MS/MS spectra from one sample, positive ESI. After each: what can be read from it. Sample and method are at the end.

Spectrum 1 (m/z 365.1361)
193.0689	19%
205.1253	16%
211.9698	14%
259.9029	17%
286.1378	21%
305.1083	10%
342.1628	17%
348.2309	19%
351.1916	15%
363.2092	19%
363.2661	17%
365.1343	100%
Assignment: Best ion formula, uncertain: C20H22NaO5+. This ion alone may not settle the call. Eluted at 122 s.

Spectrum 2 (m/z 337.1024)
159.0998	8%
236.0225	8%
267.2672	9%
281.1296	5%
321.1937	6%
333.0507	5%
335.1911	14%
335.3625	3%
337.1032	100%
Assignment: Best ion formula, uncertain: C18H18NaO5+. This ion alone may not settle the call. Eluted at 130 s.

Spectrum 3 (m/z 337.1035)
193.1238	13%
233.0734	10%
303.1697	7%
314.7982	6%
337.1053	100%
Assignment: Best ion formula, uncertain: C18H18NaO5+. This ion alone may not settle the call. Eluted at 131 s.

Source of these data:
Instrument: maXis
Study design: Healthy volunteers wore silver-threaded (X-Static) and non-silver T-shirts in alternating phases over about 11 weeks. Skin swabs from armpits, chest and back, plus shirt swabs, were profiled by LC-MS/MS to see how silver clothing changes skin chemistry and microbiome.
Run type: blank
Method: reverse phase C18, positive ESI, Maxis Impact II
Study: Lululemon clothes study
